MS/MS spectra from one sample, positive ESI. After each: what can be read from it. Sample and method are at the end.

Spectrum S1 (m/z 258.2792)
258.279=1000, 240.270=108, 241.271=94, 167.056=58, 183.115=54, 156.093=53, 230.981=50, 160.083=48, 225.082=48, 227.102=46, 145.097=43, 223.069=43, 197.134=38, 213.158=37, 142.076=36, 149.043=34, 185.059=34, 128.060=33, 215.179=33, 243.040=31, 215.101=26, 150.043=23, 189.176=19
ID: Ion formula probably C16H36NO+. Observed at 5.6 min.

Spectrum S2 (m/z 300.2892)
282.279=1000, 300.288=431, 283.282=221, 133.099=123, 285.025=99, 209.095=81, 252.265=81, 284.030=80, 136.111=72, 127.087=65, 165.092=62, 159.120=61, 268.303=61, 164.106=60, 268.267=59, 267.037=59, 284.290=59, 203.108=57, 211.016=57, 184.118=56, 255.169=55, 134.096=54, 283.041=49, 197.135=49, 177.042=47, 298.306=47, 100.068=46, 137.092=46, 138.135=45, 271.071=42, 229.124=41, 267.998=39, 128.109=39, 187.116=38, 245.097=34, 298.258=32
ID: Ion C18H38NO2+, likely [M+H]+ of C18H37NO2; structure open. Estimated probability 0.79. Observed at 5.7 min.
Assigned peaks: m/z 136.111 C9H14N+ | m/z 282.279 C18H36NO+ (loss of H2O) | m/z 300.288 precursor

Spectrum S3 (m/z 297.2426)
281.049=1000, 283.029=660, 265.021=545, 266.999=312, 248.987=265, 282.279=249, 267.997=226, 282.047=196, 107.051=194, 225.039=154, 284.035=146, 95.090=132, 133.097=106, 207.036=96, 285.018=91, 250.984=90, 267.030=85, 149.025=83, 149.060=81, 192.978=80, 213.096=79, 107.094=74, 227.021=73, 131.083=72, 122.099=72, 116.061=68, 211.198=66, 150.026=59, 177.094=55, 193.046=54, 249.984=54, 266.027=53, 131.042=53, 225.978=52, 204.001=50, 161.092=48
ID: Ion formula probably C18H33O3+. Some main peaks are unassigned, so the spectrum may be mixed. Observed at 5.7 min.

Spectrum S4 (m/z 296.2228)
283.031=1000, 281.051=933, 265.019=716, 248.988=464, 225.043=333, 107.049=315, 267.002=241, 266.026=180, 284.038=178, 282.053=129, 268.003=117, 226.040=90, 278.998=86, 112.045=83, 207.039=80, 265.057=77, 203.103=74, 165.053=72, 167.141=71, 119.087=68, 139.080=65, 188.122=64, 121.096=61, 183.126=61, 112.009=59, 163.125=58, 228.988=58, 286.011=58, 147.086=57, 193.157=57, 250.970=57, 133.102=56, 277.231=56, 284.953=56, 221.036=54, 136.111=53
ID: Ion formula probably C17H30NO3+. A better scan would help confirm this. Some main peaks are unassigned, so the spectrum may be mixed. Observed at 5.7 min.

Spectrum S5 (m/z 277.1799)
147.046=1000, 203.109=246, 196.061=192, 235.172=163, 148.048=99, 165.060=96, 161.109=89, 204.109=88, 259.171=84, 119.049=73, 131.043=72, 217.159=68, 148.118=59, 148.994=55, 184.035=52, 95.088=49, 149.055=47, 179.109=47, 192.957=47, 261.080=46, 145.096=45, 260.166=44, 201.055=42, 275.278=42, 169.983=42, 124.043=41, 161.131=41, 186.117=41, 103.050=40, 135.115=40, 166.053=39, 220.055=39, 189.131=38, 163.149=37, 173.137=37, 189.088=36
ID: Composition C17H25O3+; not identified further. A better scan would help confirm this. Observed at 5.7 min.

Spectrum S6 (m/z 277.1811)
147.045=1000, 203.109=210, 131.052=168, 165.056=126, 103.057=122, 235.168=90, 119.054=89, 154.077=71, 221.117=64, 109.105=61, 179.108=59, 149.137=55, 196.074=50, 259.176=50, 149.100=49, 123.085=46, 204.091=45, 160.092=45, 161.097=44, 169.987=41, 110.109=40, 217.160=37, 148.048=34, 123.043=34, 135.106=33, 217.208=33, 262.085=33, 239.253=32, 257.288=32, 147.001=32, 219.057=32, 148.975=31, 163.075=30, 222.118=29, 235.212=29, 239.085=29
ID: Ion formula probably C17H25O3+. Estimated probability 0.54. Observed at 5.7 min.
Assigned peaks: m/z 147.045 C9H7O2+ | m/z 161.097 C11H13O+ | m/z 179.108 C11H15O2+ (loss of C6H10O) | m/z 221.117 C13H17O3+ (loss of C4H8) | m/z 235.168 C15H23O2+ (loss of C2H2O)

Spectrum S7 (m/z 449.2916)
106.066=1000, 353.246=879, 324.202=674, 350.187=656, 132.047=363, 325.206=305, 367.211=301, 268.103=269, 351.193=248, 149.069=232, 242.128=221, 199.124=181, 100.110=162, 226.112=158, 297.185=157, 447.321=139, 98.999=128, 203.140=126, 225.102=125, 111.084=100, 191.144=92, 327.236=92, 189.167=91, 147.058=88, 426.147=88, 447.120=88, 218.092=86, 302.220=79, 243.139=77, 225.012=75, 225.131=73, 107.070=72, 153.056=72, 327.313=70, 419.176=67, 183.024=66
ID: [M+H]+ of C27H36N4O2; best candidate, uncertain: O=C(Nc1ccc(Cc2ccc(NC(=O)NC3CCCCC3)cc2)cc1)NC1CCCCC1. Estimated probability 0.56. Observed at 5.8 min.
Assigned peaks: m/z 106.066 C7H8N+ | m/z 191.144 C13H19O+ | m/z 199.124 C13H15N2+ | m/z 218.092 C11H12N3O2+ | m/z 225.102 C14H13N2O+ | m/z 226.112 C14H14N2O+• | m/z 242.128 C14H16N3O+ | m/z 243.139 C16H19O2+ | m/z 297.185 C20H25O2+ | m/z 350.187 C21H24N3O2+ (loss of C6H13N) | m/z 353.246 C24H33O2+ (loss of C3H4N4) | m/z 367.211 C21H27N4O2+ (loss of C6H10)
Possible structures for C27H36N4O2 [M+H]+ (probability): O=C(Nc1ccc(Cc2ccc(NC(=O)NC3CCCCC3)cc2)cc1)NC1CCCCC1 (56%) | other (44%)

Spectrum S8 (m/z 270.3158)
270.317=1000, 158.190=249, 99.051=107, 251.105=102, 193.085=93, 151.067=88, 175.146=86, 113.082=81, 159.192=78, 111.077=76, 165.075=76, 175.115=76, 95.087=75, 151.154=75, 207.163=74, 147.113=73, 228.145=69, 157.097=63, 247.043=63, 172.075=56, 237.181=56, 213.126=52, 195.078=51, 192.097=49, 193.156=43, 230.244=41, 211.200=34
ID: Ion formula probably C18H40N+. Observed at 5.8 min.

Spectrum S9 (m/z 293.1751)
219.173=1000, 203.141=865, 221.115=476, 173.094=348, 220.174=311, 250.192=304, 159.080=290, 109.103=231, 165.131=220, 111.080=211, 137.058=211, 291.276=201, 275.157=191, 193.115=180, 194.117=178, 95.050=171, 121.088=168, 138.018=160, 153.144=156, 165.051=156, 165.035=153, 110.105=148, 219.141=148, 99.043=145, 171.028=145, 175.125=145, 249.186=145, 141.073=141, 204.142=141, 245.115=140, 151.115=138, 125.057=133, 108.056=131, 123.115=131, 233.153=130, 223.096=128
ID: Ion formula probably C17H25O4+. Some main peaks are unassigned, so the spectrum may be mixed. Observed at 5.9 min.

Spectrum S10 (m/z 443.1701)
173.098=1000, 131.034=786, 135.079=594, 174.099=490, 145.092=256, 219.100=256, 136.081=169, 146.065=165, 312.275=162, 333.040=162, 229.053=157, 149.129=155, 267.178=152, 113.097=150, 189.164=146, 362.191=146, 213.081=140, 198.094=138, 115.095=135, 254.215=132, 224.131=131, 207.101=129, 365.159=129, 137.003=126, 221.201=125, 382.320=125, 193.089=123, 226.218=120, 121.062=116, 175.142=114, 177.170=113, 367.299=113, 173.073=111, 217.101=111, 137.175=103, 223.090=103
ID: Ion formula probably C24H27O8+. Some main peaks are unassigned, so the spectrum may be mixed. Observed at 5.9 min.

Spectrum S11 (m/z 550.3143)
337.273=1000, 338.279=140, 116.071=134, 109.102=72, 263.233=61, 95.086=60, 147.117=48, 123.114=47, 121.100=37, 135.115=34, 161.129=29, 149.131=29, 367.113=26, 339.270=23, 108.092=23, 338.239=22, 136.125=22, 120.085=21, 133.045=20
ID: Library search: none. No formula scored well. Small ions: 116.071 C5H10NO2+, 109.102 C8H13+, 95.086 C7H11+. Observed at 5.9 min.

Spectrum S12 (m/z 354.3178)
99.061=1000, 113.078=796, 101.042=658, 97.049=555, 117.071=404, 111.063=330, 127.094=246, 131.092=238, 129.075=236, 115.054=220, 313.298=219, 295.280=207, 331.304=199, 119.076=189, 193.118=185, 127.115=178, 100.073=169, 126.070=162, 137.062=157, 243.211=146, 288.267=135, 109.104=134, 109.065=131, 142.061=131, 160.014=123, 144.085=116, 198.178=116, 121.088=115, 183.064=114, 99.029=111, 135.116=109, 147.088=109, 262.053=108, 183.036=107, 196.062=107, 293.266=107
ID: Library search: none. No formula scored well. Small ions: 117.071 C9H9+. Observed at 6.0 min.

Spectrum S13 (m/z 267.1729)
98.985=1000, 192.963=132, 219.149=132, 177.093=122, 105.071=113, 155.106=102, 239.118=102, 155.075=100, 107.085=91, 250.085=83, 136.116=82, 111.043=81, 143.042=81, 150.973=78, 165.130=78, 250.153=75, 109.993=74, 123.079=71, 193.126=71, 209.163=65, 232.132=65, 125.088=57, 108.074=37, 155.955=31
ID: Ion formula probably C12H28O4P+. Estimated probability 0.53. Observed at 6.0 min.
Assigned peaks: m/z 98.985 H4O4P+ | m/z 105.071 C8H9+ | m/z 107.085 C8H11+ | m/z 123.079 C8H11O+

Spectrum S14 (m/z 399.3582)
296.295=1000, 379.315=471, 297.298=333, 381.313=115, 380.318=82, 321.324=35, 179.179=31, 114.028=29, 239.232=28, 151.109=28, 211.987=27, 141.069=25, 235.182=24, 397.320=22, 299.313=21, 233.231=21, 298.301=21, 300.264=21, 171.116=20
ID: Likely pendecamaine, CCCCCCCCCCCCCCCC(=O)NCCC[N+](C)(C)CC(=O)[O-] or a close isomer (C23H46N2O3, [M+H]+). Estimated probability 0.77. Observed at 6.0 min.
Assigned peaks: m/z 296.295 C19H38NO+
Possible structures for C23H46N2O3 [M+H]+ (probability): pendecamaine, CCCCCCCCCCCCCCCC(=O)NCCC[N+](C)(C)CC(=O)[O-] (77%) | other (23%)

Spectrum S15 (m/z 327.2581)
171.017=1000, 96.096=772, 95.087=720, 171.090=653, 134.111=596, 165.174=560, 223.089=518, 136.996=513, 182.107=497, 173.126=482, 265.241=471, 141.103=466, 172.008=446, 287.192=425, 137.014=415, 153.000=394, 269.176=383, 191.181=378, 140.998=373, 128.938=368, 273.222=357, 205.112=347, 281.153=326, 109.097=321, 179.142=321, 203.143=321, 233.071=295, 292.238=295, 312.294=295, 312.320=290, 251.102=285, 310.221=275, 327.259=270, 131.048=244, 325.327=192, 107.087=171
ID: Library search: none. No formula scored well. Small ions: 107.087 C8H11+. Observed at 6.2 min.

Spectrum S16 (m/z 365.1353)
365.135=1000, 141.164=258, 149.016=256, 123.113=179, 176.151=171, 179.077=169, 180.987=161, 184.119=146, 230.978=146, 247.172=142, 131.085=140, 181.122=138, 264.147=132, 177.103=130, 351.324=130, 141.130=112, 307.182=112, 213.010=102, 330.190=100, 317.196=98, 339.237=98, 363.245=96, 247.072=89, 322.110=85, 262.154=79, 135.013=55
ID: Composition C20H22NaO5+; not identified further. This ion alone may not settle the call. Observed at 6.2 min.

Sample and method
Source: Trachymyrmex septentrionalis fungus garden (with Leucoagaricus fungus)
MS platform: maXis
Sample: material: fungus garden; extract: dichloromethane-methanol 2:1; latitude and longitude as deposited: 33.08 N, 81.77 W; method: UPLC C18 reversed phase, maXis Q-TOF, ESI positive; health: healthy; setting: Georgia (colony collection site)
Dataset: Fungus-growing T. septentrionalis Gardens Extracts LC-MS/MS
Keywords: Trachymyrmex septentrionalis
